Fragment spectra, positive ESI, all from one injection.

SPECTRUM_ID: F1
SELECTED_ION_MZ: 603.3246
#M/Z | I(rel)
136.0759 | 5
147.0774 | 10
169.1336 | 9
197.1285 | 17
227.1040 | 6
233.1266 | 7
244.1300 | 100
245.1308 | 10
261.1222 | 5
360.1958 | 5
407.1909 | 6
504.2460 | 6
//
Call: [M+H]+ of C29H42N6O8; probably CC(C)C(N)C(=O)N1CCCC1C(=O)NC(Cc1ccc(O)cc1)C(=O)N1CCCC1C(=O)NC(CCC(N)=O)C(=O)O or a near isomer. Eluted at 2.1 min.
Fragment ions: m/z 136.0759 C8H10NO+; m/z 147.0774 C5H11N2O3+; m/z 169.1336 C9H17N2O+; m/z 197.1285 C10H17N2O2+; m/z 244.1300 C10H18N3O4+; m/z 504.2460 C24H34N5O7+
Possible structures for C29H42N6O8 [M+H]+ (probability): CC(C)C(N)C(=O)N1CCCC1C(=O)NC(Cc1ccc(O)cc1)C(=O)N1CCCC1C(=O)NC(CCC(N)=O)C(=O)O, p=78%; none of these, p=22%

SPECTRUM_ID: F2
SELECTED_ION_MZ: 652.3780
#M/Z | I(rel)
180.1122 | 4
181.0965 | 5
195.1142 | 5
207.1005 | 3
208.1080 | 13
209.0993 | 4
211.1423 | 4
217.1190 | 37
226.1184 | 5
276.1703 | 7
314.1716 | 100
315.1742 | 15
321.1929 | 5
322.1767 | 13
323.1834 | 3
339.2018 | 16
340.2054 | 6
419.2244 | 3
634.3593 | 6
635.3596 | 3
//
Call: Ion C30H50N7O9+, likely [M+H]+ of C30H49N7O9; structure open. Eluted at 2.1 min.
Fragment ions: m/z 180.1122 C9H14N3O+; m/z 181.0965 C9H13N2O2+; m/z 195.1142 C10H15N2O2+; m/z 208.1080 C10H14N3O2+; m/z 226.1184 C10H16N3O3+; m/z 276.1703 C15H22N3O2+; m/z 634.3593 C30H48N7O8+
Possible structures for C30H49N7O9 [M+H]+ (probability): CC(C)CC(NC(=O)C1CCCN1C(=O)C(N)CCC(N)=O)C(=O)N1CCCC1C(=O)N1CCCC1C(=O)NC(C(=O)O)C(C)O (in silico), p=13%; none of these, p=87%

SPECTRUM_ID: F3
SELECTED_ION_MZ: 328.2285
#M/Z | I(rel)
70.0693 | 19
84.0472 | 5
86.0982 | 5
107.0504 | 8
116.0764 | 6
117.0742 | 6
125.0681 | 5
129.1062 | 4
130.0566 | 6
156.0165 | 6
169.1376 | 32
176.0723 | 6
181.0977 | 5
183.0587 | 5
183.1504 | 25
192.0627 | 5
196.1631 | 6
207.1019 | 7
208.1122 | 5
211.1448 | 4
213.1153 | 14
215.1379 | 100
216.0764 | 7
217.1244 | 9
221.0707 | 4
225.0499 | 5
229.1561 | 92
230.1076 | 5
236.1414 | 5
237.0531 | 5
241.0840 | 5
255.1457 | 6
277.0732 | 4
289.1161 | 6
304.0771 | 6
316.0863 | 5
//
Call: Ion formula probably C21H30NO2+. This spectrum alone may not be enough to confirm it. Some main peaks are unassigned, so the spectrum may be mixed. Eluted at 2.2 min.

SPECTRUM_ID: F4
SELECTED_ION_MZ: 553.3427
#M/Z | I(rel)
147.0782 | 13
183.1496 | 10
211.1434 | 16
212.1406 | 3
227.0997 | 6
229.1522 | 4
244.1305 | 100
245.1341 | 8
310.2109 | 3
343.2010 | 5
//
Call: [M+H]+ of C26H44N6O7; a weak lead is CC(C)CC(N)C(=O)N1CCCC1C(=O)NC(C(=O)N1CCCC1C(=O)NC(CCC(N)=O)C(=O)O)C(C)C or something close to it. Eluted at 2.2 min.
Fragment ions: m/z 147.0782 C5H11N2O3+; m/z 183.1496 C10H19N2O+; m/z 211.1434 C11H19N2O2+; m/z 227.0997 C5H15N4O6+
Possible structures for C26H44N6O7 [M+H]+ (probability): CC(C)CC(N)C(=O)N1CCCC1C(=O)NC(C(=O)N1CCCC1C(=O)NC(CCC(N)=O)C(=O)O)C(C)C, p=53%; CCC(C)C(N)C(=O)N1CCCC1C(=O)NC(C(=O)N1CCCC1C(=O)NC(CCC(N)=O)C(=O)O)C(C)C (in silico), p=7%; none of these, p=40%

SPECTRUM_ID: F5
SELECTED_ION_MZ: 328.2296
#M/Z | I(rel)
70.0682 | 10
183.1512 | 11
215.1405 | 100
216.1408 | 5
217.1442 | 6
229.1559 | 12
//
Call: Ion formula probably C21H30NO2+. This spectrum alone may not be enough to confirm it. Eluted at 2.2 min.
Fragment ions: m/z 215.1405 C15H19O+; m/z 216.1408 C14H18NO+; m/z 229.1559 C16H21O+

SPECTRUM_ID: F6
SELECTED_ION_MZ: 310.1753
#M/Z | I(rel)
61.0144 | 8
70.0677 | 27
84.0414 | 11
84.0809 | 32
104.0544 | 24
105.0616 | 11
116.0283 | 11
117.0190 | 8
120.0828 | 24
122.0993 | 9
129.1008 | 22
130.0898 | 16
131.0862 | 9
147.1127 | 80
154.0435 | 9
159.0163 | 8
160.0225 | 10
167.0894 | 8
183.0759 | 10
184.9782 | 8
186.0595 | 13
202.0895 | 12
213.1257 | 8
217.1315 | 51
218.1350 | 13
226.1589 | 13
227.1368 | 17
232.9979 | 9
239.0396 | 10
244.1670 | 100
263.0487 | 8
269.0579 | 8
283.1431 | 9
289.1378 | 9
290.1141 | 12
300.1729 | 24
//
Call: Ion formula probably C15H24N3O4+. This spectrum alone may not be enough to confirm it. Eluted at 2.3 min.
Fragment ions: m/z 84.0809 C5H10N+; m/z 117.0190 C4H5O4+; m/z 129.1008 C6H13N2O+; m/z 131.0862 C10H11+; m/z 147.1127 C6H15N2O2+; m/z 183.0759 C8H11N2O3+; m/z 217.1315 C13H17N2O+; m/z 227.1368 C11H19N2O3+; m/z 244.1670 C11H22N3O3+
Possible structures for C15H23N3O4 [M+H]+ (probability): Pro-Pro-Pro, O=C(O)C1CCCN1C(=O)C1CCCN1C(=O)C1CCCN1, p=35%; none of these, p=65%

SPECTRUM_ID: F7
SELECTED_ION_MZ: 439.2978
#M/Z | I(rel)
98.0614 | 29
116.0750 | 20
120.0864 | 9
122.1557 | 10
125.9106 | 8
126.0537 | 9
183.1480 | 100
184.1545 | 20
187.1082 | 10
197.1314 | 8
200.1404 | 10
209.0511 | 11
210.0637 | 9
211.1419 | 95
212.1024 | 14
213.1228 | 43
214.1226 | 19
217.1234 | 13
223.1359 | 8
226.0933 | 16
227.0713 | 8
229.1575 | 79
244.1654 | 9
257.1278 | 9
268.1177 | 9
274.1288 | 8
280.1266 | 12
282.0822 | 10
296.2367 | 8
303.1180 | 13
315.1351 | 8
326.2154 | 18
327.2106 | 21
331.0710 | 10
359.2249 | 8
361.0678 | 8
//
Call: Ion C22H39N4O5+, likely [M+H]+ of C22H38N4O5; structure open. A better scan would help confirm this. Eluted at 2.3 min.
Fragment ions: m/z 98.0614 C5H8NO+; m/z 183.1480 C10H19N2O+; m/z 187.1082 C8H15N2O3+; m/z 197.1314 C15H17+; m/z 200.1404 C9H18N3O2+; m/z 212.1024 C9H14N3O3+; m/z 213.1228 C10H17N2O3+; m/z 214.1226 C14H16NO+; m/z 217.1234 C14H17O2+; m/z 227.0713 C14H11O3+; m/z 229.1575 C16H21O+; m/z 244.1654 C11H22N3O3+; m/z 268.1177 C13H18NO5+; m/z 280.1266 C13H18N3O4+
Possible structures for C22H38N4O5 [M+H]+ (probability): CCC(C)C(N)C(=O)N1CCCC1C(=O)NC(CC(C)C)C(=O)N1CCCC1C(=O)O (in silico), p=5%; CC(C)CC(N)C(=O)N1CCCC1C(=O)NC(CC(C)C)C(=O)N1CCCC1C(=O)O (in silico), p=4%; CCC(C)C(NC(=O)C1CCCN1C(=O)C(N)CC(C)C)C(=O)N1CCCC1C(=O)O (in silico), p=3%; none of these, p=88%

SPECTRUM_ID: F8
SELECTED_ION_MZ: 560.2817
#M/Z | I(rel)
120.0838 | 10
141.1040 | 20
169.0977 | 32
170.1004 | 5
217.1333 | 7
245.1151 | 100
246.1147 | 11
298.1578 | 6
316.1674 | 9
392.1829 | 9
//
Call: [M+H]+ of C27H37N5O8; probably CC(N)C(=O)N1CCCC1C(=O)NC(Cc1ccccc1)C(=O)N1CCCC1C(=O)NC(CCC(=O)O)C(=O)O or a near isomer. Eluted at 2.3 min.
Fragment ions: m/z 141.1040 C7H13N2O+; m/z 169.0977 C8H13N2O2+; m/z 217.1333 C13H17N2O+
Possible structures for C27H37N5O8 [M+H]+ (probability): CC(N)C(=O)N1CCCC1C(=O)NC(Cc1ccccc1)C(=O)N1CCCC1C(=O)NC(CCC(=O)O)C(=O)O, p=76%; none of these, p=24%

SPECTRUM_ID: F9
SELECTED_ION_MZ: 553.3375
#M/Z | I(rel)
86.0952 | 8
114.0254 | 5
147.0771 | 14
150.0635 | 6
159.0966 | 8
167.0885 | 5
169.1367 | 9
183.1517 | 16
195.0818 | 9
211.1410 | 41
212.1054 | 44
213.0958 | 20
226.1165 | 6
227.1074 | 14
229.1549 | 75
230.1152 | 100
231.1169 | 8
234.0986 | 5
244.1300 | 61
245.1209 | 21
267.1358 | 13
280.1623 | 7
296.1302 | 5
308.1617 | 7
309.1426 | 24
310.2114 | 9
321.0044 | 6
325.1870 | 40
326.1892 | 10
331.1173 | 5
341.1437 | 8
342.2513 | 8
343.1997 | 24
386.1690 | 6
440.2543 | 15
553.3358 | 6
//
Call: Ion formula probably C26H45N6O7+. A better scan would help confirm this. Eluted at 2.3 min.
Fragment ions: m/z 86.0952 C5H12N+; m/z 147.0771 C5H11N2O3+; m/z 211.1410 C6H19N4O4+; m/z 229.1549 C11H21N2O3+; m/z 244.1300 C10H18N3O4+; m/z 296.1302 C18H18NO3+; m/z 308.1617 C15H22N3O4+; m/z 325.1870 C15H25N4O4+; m/z 341.1437 C14H21N4O6+; m/z 386.1690 C15H24N5O7+; m/z 553.3358 C26H45N6O7+ (precursor)
Possible structures for C26H44N6O7 [M+H]+ (probability): CC(C)CC(N)C(=O)N1CCCC1C(=O)NC(C(=O)N1CCCC1C(=O)NC(CCC(N)=O)C(=O)O)C(C)C, p=23%; CCC(C)C(N)C(=O)N1CCCC1C(=O)NC(C(=O)N1CCCC1C(=O)NC(CCC(N)=O)C(=O)O)C(C)C (in silico), p=5%; none of these, p=72%

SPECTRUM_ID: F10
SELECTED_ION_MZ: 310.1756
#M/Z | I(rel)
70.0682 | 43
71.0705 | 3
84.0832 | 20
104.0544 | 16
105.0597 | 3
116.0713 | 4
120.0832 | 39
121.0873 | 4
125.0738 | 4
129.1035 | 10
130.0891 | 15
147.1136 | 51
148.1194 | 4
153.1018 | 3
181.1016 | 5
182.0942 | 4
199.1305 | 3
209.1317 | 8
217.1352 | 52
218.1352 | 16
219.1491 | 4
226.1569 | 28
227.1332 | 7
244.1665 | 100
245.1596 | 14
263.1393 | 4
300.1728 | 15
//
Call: Ion formula probably C15H24N3O4+. This spectrum alone may not be enough to confirm it. Eluted at 2.4 min.
Fragment ions: m/z 116.0713 C5H10NO2+; m/z 129.1035 C6H13N2O+; m/z 147.1136 C6H15N2O2+; m/z 181.1016 C14H13+; m/z 217.1352 C13H17N2O+; m/z 219.1491 C13H19N2O+; m/z 226.1569 C11H20N3O2+; m/z 244.1665 C11H22N3O3+
Possible structures for C15H23N3O4 [M+H]+ (probability): Pro-Pro-Pro, O=C(O)C1CCCN1C(=O)C1CCCN1C(=O)C1CCCN1, p=41%; none of these, p=59%

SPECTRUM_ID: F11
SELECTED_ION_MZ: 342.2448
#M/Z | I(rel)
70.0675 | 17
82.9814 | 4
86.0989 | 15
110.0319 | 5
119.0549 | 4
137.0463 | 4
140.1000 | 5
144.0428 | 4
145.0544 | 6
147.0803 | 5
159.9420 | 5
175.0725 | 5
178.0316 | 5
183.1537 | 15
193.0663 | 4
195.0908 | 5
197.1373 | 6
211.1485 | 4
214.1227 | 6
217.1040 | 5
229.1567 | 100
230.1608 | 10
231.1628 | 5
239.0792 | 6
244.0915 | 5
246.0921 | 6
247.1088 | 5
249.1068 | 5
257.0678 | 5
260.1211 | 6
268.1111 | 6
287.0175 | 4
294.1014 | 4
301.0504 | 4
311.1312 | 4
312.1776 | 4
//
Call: Ion formula probably C22H32NO2+. Eluted at 2.4 min.
Fragment ions: m/z 144.0428 C9H6NO+; m/z 147.0803 C10H11O+; m/z 214.1227 C14H16NO+; m/z 229.1567 C16H21O+

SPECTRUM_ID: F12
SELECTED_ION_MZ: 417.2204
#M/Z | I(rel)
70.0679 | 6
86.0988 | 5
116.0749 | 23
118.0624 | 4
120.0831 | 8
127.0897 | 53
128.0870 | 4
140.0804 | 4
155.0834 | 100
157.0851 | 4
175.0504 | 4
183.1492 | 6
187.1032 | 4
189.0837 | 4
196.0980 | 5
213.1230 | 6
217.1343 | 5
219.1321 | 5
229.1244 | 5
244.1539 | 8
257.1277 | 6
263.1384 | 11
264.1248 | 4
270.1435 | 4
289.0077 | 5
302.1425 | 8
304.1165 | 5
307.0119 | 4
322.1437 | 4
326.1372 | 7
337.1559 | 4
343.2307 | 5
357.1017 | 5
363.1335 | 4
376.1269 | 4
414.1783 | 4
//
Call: Ion formula probably C18H33N4O5S+. This spectrum alone may not be enough to confirm it. Some main peaks are unassigned, so the spectrum may be mixed. Eluted at 2.4 min.

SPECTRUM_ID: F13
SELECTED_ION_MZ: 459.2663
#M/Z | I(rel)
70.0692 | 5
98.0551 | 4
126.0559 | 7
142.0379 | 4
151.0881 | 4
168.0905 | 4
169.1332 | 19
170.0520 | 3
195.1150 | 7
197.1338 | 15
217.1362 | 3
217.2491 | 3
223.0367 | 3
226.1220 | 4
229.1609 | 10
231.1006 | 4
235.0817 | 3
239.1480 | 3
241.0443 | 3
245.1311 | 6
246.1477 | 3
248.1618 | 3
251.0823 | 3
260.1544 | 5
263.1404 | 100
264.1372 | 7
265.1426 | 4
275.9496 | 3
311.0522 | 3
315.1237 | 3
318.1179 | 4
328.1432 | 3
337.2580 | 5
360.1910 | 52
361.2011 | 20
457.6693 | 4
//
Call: Ion formula probably C24H35N4O5+. A better scan would help confirm this. Eluted at 2.4 min.
Fragment ions: m/z 126.0559 C6H8NO2+; m/z 169.1332 C9H17N2O+; m/z 197.1338 C15H17+; m/z 229.1609 C16H21O+; m/z 360.1910 C19H26N3O4+
Possible structures for C24H34N4O5 [M+H]+ (probability): CC(C)C(N)C(=O)N1CCCC1C(=O)N1CCCC1C(=O)NC(Cc1ccccc1)C(=O)O (in silico), p=8%; CC(C)C(N)C(=O)N1CCCC1C(=O)NC(Cc1ccccc1)C(=O)N1CCCC1C(=O)O (in silico), p=4%; none of these, p=88%

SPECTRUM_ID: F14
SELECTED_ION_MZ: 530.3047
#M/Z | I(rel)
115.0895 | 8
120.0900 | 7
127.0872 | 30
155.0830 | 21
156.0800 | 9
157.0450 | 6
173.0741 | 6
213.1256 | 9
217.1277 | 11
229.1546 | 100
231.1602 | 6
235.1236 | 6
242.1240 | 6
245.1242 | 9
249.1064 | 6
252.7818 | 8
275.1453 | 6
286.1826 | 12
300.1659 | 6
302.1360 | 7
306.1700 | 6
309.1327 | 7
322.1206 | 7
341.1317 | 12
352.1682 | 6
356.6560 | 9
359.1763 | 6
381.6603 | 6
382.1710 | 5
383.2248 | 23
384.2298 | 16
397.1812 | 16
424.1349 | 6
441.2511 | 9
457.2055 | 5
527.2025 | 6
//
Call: [M+H]+ of C27H39N5O6; a weak lead is CCC(C)C(NC(=O)C1CCCN1C(=O)CNC(=O)C1CCCN1C(=O)C(N)Cc1ccccc1)C(=O)O or something close to it. A better scan would help confirm this. Eluted at 2.6 min.
Fragment ions: m/z 127.0872 C6H11N2O+; m/z 155.0830 C7H11N2O2+; m/z 156.0800 C11H10N+; m/z 157.0450 C2H9N2O6+; m/z 217.1277 C8H17N4O3+; m/z 229.1546 C11H21N2O3+; m/z 235.1236 C16H15N2+; m/z 242.1240 C9H16N5O3+; m/z 245.1242 C9H17N4O4+; m/z 249.1064 C9H17N2O6+; m/z 275.1453 C20H19O+; m/z 286.1826 C18H24NO2+; m/z 300.1659 C12H22N5O4+; m/z 382.1710 C16H24N5O6+; m/z 384.2298 C22H30N3O3+; m/z 441.2511 C24H33N4O4+; m/z 457.2055 C23H29N4O6+
Possible structures for C27H39N5O6 [M+H]+ (probability): CCC(C)C(NC(=O)C1CCCN1C(=O)CNC(=O)C1CCCN1C(=O)C(N)Cc1ccccc1)C(=O)O, p=33%; CC(C)CC(NC(=O)C1CCCN1C(=O)CNC(=O)C1CCCN1C(=O)C(N)Cc1ccccc1)C(=O)O (in silico), p=7%; CCC(C)C(NC(=O)C1CCCN1C(=O)C(Cc1ccccc1)NC(=O)C1CCCN1C(=O)CN)C(=O)O, p=3%; none of these, p=57%

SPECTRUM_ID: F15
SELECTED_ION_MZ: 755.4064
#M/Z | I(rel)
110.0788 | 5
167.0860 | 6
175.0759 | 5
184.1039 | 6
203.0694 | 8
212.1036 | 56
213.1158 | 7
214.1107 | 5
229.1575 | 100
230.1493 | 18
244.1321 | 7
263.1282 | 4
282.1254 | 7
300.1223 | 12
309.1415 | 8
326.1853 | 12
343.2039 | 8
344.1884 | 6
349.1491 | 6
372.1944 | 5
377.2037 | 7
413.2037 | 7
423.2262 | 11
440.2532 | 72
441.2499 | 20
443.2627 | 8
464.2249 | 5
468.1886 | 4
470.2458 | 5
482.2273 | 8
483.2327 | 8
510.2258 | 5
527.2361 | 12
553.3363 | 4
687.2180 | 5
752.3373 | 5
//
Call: Ion C33H55N8O12+, likely [M+H]+ of C33H54N8O12; structure open. Eluted at 2.6 min.
Fragment ions: m/z 167.0860 C13H11+; m/z 175.0759 C11H11O2+; m/z 212.1036 C9H14N3O3+; m/z 229.1575 C16H21O+; m/z 230.1493 C10H20N3O3+

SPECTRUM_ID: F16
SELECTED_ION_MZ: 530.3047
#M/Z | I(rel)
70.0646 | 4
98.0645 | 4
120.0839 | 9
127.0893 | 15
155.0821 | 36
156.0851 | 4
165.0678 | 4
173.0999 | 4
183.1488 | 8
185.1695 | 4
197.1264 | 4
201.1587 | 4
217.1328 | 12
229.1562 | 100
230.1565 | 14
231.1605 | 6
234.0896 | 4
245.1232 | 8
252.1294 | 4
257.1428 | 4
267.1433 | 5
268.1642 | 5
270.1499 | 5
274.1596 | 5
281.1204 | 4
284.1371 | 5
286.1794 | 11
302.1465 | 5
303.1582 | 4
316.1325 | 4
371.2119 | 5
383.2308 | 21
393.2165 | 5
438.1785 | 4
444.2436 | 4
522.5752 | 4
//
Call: [M+H]+ of C27H39N5O6; a weak lead is CCC(C)C(NC(=O)C1CCCN1C(=O)CNC(=O)C1CCCN1C(=O)C(N)Cc1ccccc1)C(=O)O or something close to it. Eluted at 2.6 min.
Fragment ions: m/z 70.0646 C4H8N+; m/z 155.0821 C7H11N2O2+; m/z 183.1488 C10H19N2O+; m/z 217.1328 C13H17N2O+; m/z 230.1565 C15H20NO+; m/z 245.1232 C9H17N4O4+; m/z 257.1428 C7H21N4O6+; m/z 267.1433 C12H19N4O3+; m/z 270.1499 C17H20NO2+; m/z 274.1596 C20H20N+; m/z 316.1325 C16H18N3O4+; m/z 444.2436 C26H30N5O2+
Possible structures for C27H39N5O6 [M+H]+ (probability): CCC(C)C(NC(=O)C1CCCN1C(=O)CNC(=O)C1CCCN1C(=O)C(N)Cc1ccccc1)C(=O)O, p=36%; CC(C)CC(NC(=O)C1CCCN1C(=O)CNC(=O)C1CCCN1C(=O)C(N)Cc1ccccc1)C(=O)O (in silico), p=8%; CCC(C)C(NC(=O)C1CCCN1C(=O)C(Cc1ccccc1)NC(=O)C1CCCN1C(=O)CN)C(=O)O, p=4%; none of these, p=52%

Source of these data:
Organism or sample type: Pseudomonas aeruginosa
MS platform: microTOF LC
Preparation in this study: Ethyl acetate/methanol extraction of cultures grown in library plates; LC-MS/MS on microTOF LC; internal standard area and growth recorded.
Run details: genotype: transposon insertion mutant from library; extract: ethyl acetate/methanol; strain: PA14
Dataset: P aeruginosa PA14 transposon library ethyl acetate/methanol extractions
Keywords: proteomics
Repository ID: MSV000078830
